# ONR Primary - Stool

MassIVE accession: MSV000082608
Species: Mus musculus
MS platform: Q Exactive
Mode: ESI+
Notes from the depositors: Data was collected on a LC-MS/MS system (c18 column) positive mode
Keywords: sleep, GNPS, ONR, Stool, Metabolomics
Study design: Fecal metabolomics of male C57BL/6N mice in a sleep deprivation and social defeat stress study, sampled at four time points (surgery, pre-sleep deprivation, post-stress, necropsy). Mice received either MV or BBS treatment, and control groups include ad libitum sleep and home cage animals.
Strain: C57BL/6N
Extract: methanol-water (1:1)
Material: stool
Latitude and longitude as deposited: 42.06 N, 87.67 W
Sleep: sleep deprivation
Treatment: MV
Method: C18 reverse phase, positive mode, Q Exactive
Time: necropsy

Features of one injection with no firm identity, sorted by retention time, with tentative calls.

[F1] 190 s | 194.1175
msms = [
    (58.0655,21,"C3H8N+"),
    (79.0542,2),
    (81.0700,2),
    (83.0490,1),
    (93.0696,3,"C7H9+"),
    (107.0489,2),
    (133.1005,2),
    (135.0439,67,"C8H7O2+ loss of C3H9N"),
    (135.1171,2),
    (148.1198,2),
    (150.0909,3,"C9H12NO+ loss of C2H4O"),
    (189.0422,2),
    (194.1172,100,"C11H16NO2+ (precursor)")
]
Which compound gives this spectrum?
Tentatively (4-carboxyphenyl)methyl-trimethylazanium, C[N+](C)(C)Cc1ccc(C(=O)O)cc1 or a related isomer (C11H16NO2, [M]+). Confidence 0.52.
Possible structures for C11H16NO2 [M]+ (probability): (4-carboxyphenyl)methyl-trimethylazanium, C[N+](C)(C)Cc1ccc(C(=O)O)cc1: 0.49; (3-carboxyphenyl)methyl-trimethylazanium, C[N+](C)(C)Cc1cccc(C(=O)O)c1: 0.06; something else: 0.45

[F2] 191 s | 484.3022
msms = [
    (70.0654,6,"C4H8N+"),
    (84.0808,9,"C5H10N+"),
    (110.0711,60,"C5H8N3+"),
    (156.0770,42,"C6H10N3O2+"),
    (410.2157,6,"C21H32NO7+ loss of C3H10N2"),
    (423.4861,6),
    (438.2950,11,"C23H40N3O5+ loss of CH2O2"),
    (484.3018,100,"C24H42N3O7+ (precursor)")
]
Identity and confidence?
C24H42N3O7+; most likely C24H41N3O7 as [M+H]+. No structure assigned. Confidence 0.81.
Possible structures for C24H41N3O7 [M+H]+ (probability): CC(CCCCCCCCCC(=O)NC(Cc1cnc[nH]1)C(=O)O)OC1OC(C)C(O)CC1O (in silico): 0.11; something else: 0.89

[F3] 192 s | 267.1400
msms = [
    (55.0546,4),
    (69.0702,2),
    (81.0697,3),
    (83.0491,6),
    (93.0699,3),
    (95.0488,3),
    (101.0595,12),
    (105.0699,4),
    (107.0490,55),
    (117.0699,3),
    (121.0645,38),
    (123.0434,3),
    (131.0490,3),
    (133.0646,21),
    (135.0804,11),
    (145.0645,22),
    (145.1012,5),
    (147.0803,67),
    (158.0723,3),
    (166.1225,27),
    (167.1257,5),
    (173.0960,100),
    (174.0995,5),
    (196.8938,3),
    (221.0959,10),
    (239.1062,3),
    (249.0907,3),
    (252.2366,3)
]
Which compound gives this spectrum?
Fragments with one fitting formula: 135.0804 C9H11O+, 121.0645 C8H9O+, 107.0490 C7H7O+, 101.0595 C5H9O2+, 83.0491 C5H7O+. Ranked ion formulas (unconfirmed): C15H23O2S+, score 0.20.

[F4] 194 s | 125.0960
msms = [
    (55.0183,11,"C3H3O+ loss of C5H10"),
    (55.0547,65,"C4H7+ loss of C4H6O"),
    (56.9652,6),
    (57.0341,3),
    (67.0545,12,"C5H7+ loss of C3H6O"),
    (69.0337,7,"C4H5O+ loss of C4H8"),
    (69.0701,17,"C5H9+ loss of C3H4O"),
    (71.9520,9),
    (79.0543,24,"C6H7+ loss of C2H6O"),
    (81.0699,40,"C6H9+ loss of C2H4O"),
    (83.0492,13,"C5H7O+ loss of C3H6"),
    (83.0855,8,"C6H11+ loss of C2H2O"),
    (84.0444,5),
    (84.9597,75),
    (97.1011,33,"C7H13+ loss of CO"),
    (102.9481,2),
    (102.9701,11),
    (107.0854,17,"C8H11+ loss of H2O"),
    (120.9806,3),
    (125.0959,100,"C8H13O+ (precursor)")
]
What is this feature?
The ion is C8H13O+. Possibly formed in the source. Confidence 1.00.

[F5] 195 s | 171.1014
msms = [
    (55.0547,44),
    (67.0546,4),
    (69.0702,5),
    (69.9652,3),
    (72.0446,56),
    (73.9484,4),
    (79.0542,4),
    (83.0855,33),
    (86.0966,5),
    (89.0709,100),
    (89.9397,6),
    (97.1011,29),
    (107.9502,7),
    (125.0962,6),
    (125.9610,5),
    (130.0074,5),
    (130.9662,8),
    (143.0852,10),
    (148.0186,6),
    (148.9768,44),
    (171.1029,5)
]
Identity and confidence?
The ion is C9H15O3+. This scan alone may not settle the call.

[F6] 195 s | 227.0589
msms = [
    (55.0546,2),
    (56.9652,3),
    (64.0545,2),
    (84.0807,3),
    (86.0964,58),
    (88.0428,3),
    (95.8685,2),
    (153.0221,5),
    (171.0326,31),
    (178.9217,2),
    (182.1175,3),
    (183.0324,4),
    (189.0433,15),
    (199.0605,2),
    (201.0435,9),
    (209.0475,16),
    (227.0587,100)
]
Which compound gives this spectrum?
Reads as metal adduct ion. This scan alone may not settle the call. Confidence 0.95.

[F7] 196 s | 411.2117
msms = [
    (62.9606,8),
    (81.0333,11,"C5H5O+"),
    (84.0808,19,"C5H10N+"),
    (86.0966,40,"C5H12N+"),
    (120.0026,8),
    (142.0294,10),
    (164.1068,43,"C10H14NO+"),
    (200.1271,77,"C10H18NO3+"),
    (253.1068,9,"C13H17O5+"),
    (329.1867,11,"C19H25N2O3+ loss of CH6O4"),
    (357.1792,100,"C20H25N2O4+ loss of 3 H2O")
]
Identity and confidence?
C20H31N2O7+; most likely C20H30N2O7 as [M+H]+. No structure assigned. Confidence 0.90.

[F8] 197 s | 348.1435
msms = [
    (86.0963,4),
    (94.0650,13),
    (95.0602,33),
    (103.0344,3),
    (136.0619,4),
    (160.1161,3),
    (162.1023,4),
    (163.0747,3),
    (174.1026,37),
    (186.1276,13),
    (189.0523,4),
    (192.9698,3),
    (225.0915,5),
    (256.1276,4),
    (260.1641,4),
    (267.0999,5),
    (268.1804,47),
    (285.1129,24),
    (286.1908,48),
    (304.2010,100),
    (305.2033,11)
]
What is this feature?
The ion is C18H22NO6+. This scan alone may not settle the call. Much of the strong signal is not assigned to this ion.

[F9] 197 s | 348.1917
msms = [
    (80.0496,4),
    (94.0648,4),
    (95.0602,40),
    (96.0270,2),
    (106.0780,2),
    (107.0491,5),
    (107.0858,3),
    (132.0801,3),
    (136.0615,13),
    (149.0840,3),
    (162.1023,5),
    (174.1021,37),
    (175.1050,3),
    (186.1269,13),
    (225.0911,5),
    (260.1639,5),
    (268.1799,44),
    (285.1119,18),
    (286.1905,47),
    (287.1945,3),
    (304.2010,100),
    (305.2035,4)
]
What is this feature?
Mass differences fit CO2 to 304.2010. Fragments with one fitting formula: 174.1021 C10H12N3+, 136.0615 C5H6N5+, 95.0602 C5H7N2+. Ranked ion formulas (unconfirmed): C18H26N3O4+, score 0.25.

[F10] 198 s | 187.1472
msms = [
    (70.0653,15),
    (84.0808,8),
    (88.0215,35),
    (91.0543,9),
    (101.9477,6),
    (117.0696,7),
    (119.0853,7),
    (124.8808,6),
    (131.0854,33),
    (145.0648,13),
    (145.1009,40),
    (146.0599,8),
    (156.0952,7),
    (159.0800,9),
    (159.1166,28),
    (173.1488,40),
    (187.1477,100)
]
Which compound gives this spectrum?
Mass differences fit C2H4 to 159.1166, C3H6 to 145.1009, C4H8 to 131.0854, C5H8 to 119.0853. Fragments with one fitting formula: 159.1166 C12H15+, 145.1009 C11H13+, 131.0854 C10H11+, 119.0853 C9H11+, 117.0696 C9H9+, 91.0543 C7H7+. Commonly read as 91.0543 (benzyl or tropylium), though other structures fit.

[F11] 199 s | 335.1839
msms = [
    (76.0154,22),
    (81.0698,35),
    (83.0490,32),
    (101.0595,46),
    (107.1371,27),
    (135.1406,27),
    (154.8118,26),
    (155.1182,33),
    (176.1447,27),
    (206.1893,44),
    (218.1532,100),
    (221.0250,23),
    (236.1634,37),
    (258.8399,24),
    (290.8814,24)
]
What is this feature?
Fragments with one fitting formula: 155.1182 C8H15N2O+, 101.0595 C5H9O2+, 83.0490 C5H7O+, 81.0698 C6H9+.

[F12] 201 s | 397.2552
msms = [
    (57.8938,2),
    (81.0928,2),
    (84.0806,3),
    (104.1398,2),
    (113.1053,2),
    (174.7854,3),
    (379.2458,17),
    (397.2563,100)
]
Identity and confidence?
Mass differences fit H2O to 379.2458. Fragments with one fitting formula: 84.0806 C5H10N+. Commonly read as 84.0806 (lysine or pipecolate immonium), though other structures fit.

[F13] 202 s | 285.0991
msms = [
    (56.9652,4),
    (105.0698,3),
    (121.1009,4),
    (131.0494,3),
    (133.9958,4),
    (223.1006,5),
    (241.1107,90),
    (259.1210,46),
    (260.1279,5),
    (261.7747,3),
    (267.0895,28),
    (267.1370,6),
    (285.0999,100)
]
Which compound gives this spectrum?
Mass differences fit H2O to 267.0895, CO2 to 241.1107.

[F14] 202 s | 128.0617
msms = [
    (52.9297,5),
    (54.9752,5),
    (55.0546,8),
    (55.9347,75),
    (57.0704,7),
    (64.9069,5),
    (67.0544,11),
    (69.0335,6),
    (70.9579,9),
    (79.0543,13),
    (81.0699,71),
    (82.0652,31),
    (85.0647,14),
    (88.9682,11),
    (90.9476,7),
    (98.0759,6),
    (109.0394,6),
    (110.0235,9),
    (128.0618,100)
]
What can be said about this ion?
Fragments with one fitting formula: 67.0544 C5H7+.

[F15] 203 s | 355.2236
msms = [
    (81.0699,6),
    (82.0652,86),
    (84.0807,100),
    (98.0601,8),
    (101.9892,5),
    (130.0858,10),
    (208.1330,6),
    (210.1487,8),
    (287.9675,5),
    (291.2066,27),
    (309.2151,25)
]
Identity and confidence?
Fragments with one fitting formula: 98.0601 C5H8NO+, 84.0807 C5H10N+, 82.0652 C5H8N+, 81.0699 C6H9+. Commonly read as 84.0807 (lysine or pipecolate immonium), though other structures fit. Ranked ion formulas (unconfirmed): C18H31N2O5+, score 0.39.

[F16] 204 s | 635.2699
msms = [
    (51.0319,3),
    (56.8978,3),
    (122.0604,4,"C7H8NO+"),
    (127.8573,4),
    (134.0674,3),
    (140.0701,35,"C7H10NO2+"),
    (148.0753,46,"C9H10NO+"),
    (233.7906,4),
    (259.3022,4),
    (266.9942,4),
    (287.1382,35,"C16H19N2O3+"),
    (305.1486,100,"C16H21N2O4+"),
    (307.2178,3),
    (329.9237,4),
    (399.9897,4),
    (450.2027,5,"C25H28N3O5+"),
    (471.1001,5),
    (583.7049,4)
]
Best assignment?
C33H39N4O9+; most likely C33H38N4O9 as [M+H]+. No structure assigned. This scan alone may not settle the call. Confidence 0.84.

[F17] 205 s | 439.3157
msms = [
    (84.0807,29,"C5H10N+"),
    (86.0965,3,"C5H12N+"),
    (130.0860,11,"C6H12NO2+"),
    (138.1271,3,"C9H16N+"),
    (260.9691,2),
    (292.2263,26,"C18H30NO2+"),
    (309.2238,2),
    (310.2365,39,"C18H32NO3+"),
    (311.2050,2),
    (394.2935,19,"C23H40NO4+ loss of CH3NO"),
    (439.3166,100,"C24H43N2O5+ (precursor)")
]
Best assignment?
Tentative composition C24H43N2O5+. This scan alone may not settle the call. Confidence 0.72.

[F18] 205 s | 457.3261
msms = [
    (71.0856,6,"C5H11+"),
    (72.0808,6,"C4H10N+"),
    (84.0807,43,"C5H10N+"),
    (86.0964,57,"C5H12N+"),
    (93.0694,6,"C7H9+"),
    (95.0851,7,"C7H11+"),
    (99.0803,7,"C6H11O+"),
    (111.0440,6,"C6H7O2+"),
    (128.0705,28,"C6H10NO2+"),
    (130.0858,26,"C6H12NO2+"),
    (139.1114,20,"C9H15O+"),
    (147.1130,20,"C6H15N2O2+"),
    (151.1109,10,"C10H15O+"),
    (155.1064,8,"C9H15O2+"),
    (165.1276,9,"C11H17O+"),
    (173.1171,7,"C9H17O3+"),
    (177.1280,8,"C12H17O+"),
    (182.1901,5,"C12H24N+"),
    (185.1637,10,"C10H21N2O+"),
    (213.1595,9,"C11H21N2O2+"),
    (245.1854,6,"C12H25N2O3+"),
    (271.2008,5,"C14H27N2O3+"),
    (275.2000,26),
    (293.2100,100,"C18H29O3+"),
    (294.2122,6),
    (311.2208,45,"C18H31O4+"),
    (327.0920,5),
    (379.6708,6)
]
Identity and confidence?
Tentative composition C24H45N2O6+. This scan alone may not settle the call. Confidence 0.75.

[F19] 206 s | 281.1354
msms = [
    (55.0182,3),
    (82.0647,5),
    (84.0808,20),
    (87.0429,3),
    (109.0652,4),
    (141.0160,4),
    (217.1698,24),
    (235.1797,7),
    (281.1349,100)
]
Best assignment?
Fragments with one fitting formula: 109.0652 C7H9O+, 84.0808 C5H10N+, 82.0647 C5H8N+, 55.0182 C3H3O+. Commonly read as 84.0808 (lysine or pipecolate immonium), though other structures fit.
